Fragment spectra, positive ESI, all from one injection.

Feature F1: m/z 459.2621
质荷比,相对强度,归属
403.2003,100,C23H32O4P+
347.1382,78,C19H24O4P+
291.0760,23,C15H16O4P+
197.0348,4,C9H10O3P+
459.2619,4,C27H40O4P+ precursor
385.3047,3,
Annotation?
Tentative composition C27H40O4P+. Estimated probability 0.54. RT = 1505 s

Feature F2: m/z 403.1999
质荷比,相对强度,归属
347.1379,100,C19H24O4P+
403.1999,64,C23H32O4P+ precursor
291.0756,53,C15H16O4P+
197.0346,10,C9H10O3P+
What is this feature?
Tentative composition C23H32O4P+. Estimated probability 0.60. RT = 1506 s.
Candidates for C23H31O4P [M+H]+, with the chance of each: Cc1cc2c(c(C(C)(C)C)c1)OP(=O)(O)Oc1c(cc(C)cc1C(C)(C)C)C2: 31%; other: 69%

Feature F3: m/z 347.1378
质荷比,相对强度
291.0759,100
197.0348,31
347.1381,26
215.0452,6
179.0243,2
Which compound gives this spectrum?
Precursor loses C4H8 to 291.0759. Ranked ion formulas (unconfirmed): C19H24O4P+, score 0.76; C20H24ClO3+, score 0.16. The first would be C19H23O4P as [M+H]+. Under C19H24O4P+: assigned ions: 291.0759 C15H16O4P+, 215.0452 C9H12O4P+, 197.0348 C9H10O3P+. RT = 1510 s

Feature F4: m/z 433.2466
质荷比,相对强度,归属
377.1846,100,C21H30O4P+
321.1226,62,C17H22O4P+
433.2458,22,C25H38O4P+ precursor
265.0604,12,C13H14O4P+
Best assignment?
Likely formula C25H37O4P ([M+H]+, ion C25H38O4P+). Estimated probability 0.84. RT = 1515 s

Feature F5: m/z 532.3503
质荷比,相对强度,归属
476.2904,100,C27H43NO4P+
475.3159,28,C28H46NO3P+•
514.3805,19,
515.3620,16,
474.2927,10,
391.2799,6,
420.2346,6,
513.4632,6,
477.3492,6,
497.3755,4,
486.4083,3,
268.2002,3,
419.2466,2,
291.1995,2,
357.2458,2,
473.3757,2,
Best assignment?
Tentative composition C31H51NO4P+. This ion alone may not settle the call. Estimated probability 0.53. RT = 1516 s

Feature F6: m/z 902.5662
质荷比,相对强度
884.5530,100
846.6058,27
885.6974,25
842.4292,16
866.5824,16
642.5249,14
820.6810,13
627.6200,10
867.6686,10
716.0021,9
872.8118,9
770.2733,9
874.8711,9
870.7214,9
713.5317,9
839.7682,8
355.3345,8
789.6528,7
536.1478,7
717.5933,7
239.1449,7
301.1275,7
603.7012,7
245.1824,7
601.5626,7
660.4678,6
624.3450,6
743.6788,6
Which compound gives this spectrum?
Tentative composition C47H85NO13P+. A better scan would help confirm this. RT = 1519 s

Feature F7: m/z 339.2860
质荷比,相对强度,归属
339.2870,100,C21H39O3+ precursor
95.0849,17,C7H11+
283.1670,16,
121.1002,15,C9H13+
135.1157,15,C10H15+
97.1005,13,C7H13+
109.1003,12,C8H13+
227.1048,8,
149.1312,8,C11H17+
265.2504,6,C18H33O+
111.1160,5,C8H15+
107.0847,5,C8H11+
123.1159,5,C9H15+
247.2399,5,C18H31+
93.0692,4,C7H9+
163.1469,4,C12H19+
125.0951,3,C8H13O+
139.1107,3,C9H15O+
97.0641,2,C6H9O+
111.0796,2,C7H11O+
153.1260,2,C10H17O+
137.1312,2,C10H17+
151.1468,2,C11H19+
177.1625,2,C13H21+
323.1978,2,
165.1625,2,C12H21+
324.2011,2,
191.1783,1,C14H23+
Best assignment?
Likely formula C21H40O4 ([M+H-H2O]+, ion C21H39O3+). Estimated probability 0.82. RT = 1520 s

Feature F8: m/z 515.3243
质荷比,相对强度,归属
403.1997,100,C23H32O4P+
459.2615,29,C27H40O4P+
347.1377,23,C19H24O4P+
515.3233,3,C31H48O4P+ precursor
Which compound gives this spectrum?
Likely formula C31H47O4P ([M+H]+, ion C31H48O4P+). Estimated probability 0.85. RT = 1523 s

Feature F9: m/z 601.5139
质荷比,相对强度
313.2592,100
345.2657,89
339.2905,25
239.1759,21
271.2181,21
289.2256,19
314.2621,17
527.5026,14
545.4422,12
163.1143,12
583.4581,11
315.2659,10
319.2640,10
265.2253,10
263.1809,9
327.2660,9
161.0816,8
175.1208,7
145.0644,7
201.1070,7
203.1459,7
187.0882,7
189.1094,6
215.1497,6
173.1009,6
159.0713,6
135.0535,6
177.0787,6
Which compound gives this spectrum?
Tentative composition C39H69O4+. A better scan would help confirm this. Some main peaks are unassigned, so the spectrum may be mixed. RT = 1525 s

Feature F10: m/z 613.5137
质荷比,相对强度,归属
327.2863,100,C20H39O3+
95.0848,37,C7H11+
119.0846,25,C9H11+
133.1000,22,C10H13+
109.1003,21,C8H13+
91.0536,19,C7H7+
105.0690,17,C8H9+
203.1776,16,C15H23+
613.5152,15,C40H69O4+ precursor
97.1004,14,C7H13+
93.0692,13,C7H9+
123.1158,13,C9H15+
121.1001,10,C9H13+
131.0845,10,C10H11+
147.1155,10,C11H15+
381.2964,9,C23H41O4+
117.0689,9,C9H9+
107.0847,8,C8H11+
157.1000,6,C12H13+
171.1152,6,C13H15+
137.1314,6,C10H17+
253.2504,5,C17H33O+
161.1312,5,C12H17+
135.1156,5,C10H15+
175.1465,5,C13H19+
111.1157,5,C8H15+
269.2243,5,C20H29+
145.1000,4,C11H13+
Annotation?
Tentative composition C40H69O4+. RT = 1525 s

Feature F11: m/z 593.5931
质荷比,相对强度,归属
310.2719,100,C19H36NO2+
284.2624,45,
585.0297,12,
575.4597,6,
537.3055,5,
576.4703,4,
293.2146,3,
311.0708,2,
335.1947,2,
Identity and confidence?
Tentative composition C38H77N2O2+. Estimated probability 0.73. RT = 1535 s.
Candidates for C38H76N2O2 [M+H]+, with the chance of each: CCCCCCCCCCCCCCCCCC(=O)NCCNC(=O)CCCCCCCCCCCCCCCCC: 19%; other: 81%

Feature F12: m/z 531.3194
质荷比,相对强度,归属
419.1941,100,C23H32O5P+
363.1623,35,
475.2560,20,C27H40O5P+
307.1064,9,C16H20O4P+
213.0291,5,C9H10O4P+
307.0709,4,
269.0914,3,
122.0702,2,
Identity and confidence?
Tentative composition C31H48O5P+. Estimated probability 0.62. RT = 1535 s

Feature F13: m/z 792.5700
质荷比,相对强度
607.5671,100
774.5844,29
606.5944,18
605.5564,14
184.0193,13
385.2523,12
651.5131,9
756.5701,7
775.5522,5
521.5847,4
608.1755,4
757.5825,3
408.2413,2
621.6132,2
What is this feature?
Composition C42H83NO10P+; not identified further. A better scan would help confirm this. RT = 1536 s

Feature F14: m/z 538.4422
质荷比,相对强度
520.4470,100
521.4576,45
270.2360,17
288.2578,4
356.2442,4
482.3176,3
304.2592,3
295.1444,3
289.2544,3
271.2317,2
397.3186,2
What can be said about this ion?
Tentative composition C32H60NO5+. A better scan would help confirm this. RT = 1537 s

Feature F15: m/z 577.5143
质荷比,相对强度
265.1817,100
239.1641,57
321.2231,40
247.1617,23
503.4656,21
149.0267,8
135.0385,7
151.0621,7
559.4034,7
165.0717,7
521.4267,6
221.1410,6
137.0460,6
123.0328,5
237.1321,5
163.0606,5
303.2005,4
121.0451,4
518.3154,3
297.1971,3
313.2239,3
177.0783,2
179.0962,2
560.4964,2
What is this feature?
Composition C37H69O4+; not identified further. A better scan would help confirm this. RT = 1540 s

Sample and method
Source: Homo sapiens
Instrument: LTQ Orbitrap Velos
Preparation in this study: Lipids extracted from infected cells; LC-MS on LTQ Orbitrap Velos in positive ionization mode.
This injection: time: 36 h post-infection; treatment: mock infection; dose: MOI 5; material: cells; method: lipidomics, positive ionization, LTQ Orbitrap Velos; strain: 2B4
Study: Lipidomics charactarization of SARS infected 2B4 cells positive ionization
